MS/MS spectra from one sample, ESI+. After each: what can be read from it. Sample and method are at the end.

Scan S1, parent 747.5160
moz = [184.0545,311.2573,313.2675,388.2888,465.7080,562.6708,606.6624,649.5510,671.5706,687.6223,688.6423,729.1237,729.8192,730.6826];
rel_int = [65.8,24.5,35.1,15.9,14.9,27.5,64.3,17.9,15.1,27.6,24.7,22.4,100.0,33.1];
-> Tentative composition C40H76O10P+. Much of the strong signal is not assigned to this ion. Observed at 2755 s.

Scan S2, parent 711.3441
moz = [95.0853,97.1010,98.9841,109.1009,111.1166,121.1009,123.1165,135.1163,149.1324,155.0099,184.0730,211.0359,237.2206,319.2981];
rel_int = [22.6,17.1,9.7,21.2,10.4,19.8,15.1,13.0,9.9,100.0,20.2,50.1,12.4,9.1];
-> By mass alone: 149.1324 C11H17+, 135.1163 C10H15+, 123.1165 C9H15+, 121.1009 C9H13+, 111.1166 C8H15+, 109.1009 C8H13+, 97.1010 C7H13+, 95.0853 C7H11+. Observed at 2759 s.

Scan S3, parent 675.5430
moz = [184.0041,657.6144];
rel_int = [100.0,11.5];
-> Ion formula C37H76N2O6P+; adduct and structure open. This ion alone may not settle the call. Observed at 2766 s.

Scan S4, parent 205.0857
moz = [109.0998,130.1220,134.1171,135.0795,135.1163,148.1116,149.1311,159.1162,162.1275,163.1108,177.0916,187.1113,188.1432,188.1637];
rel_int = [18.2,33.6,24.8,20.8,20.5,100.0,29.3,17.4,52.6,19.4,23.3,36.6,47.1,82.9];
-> Tentative composition C12H13O3+. The call may need more than this one scan. Observed at 2766 s.

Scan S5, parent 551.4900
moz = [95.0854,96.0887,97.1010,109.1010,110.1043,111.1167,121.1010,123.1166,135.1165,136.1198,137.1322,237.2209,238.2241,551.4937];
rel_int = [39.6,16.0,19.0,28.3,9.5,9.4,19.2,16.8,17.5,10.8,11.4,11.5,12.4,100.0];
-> By mass alone: 137.1322 C10H17+, 135.1165 C10H15+, 123.1166 C9H15+, 121.1010 C9H13+, 111.1167 C8H15+, 109.1010 C8H13+, 97.1010 C7H13+, 95.0854 C7H11+. Observed at 2768 s.

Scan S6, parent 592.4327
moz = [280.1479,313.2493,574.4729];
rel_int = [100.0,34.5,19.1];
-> Tentative composition C31H63NO7P+. A better scan would help confirm this. Observed at 2775 s.

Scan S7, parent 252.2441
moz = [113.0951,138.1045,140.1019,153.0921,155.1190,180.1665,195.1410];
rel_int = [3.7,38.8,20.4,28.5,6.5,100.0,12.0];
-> Ion formula C15H30N3+; adduct and structure open. A better scan would help confirm this. Much of the strong signal is not assigned to this ion. Observed at 2784 s.

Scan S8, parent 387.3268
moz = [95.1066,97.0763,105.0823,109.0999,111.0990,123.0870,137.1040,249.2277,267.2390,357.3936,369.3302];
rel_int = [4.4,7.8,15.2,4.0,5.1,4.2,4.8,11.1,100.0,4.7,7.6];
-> Ion formula C26H43O2+; adduct and structure open. A better scan would help confirm this. Much of the strong signal is not assigned to this ion. Observed at 2785 s.

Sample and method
Organism: Homo sapiens
MS platform: LTQ Orbitrap Velos
Material: primary human airway epithelial cells
Treatment: icMERS-CoV infection
Time: 0 h
Method: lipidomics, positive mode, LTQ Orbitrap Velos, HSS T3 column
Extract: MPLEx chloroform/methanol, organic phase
Dataset: Primary human airway epithelial cells lipidome response to an icMERS coronavirus
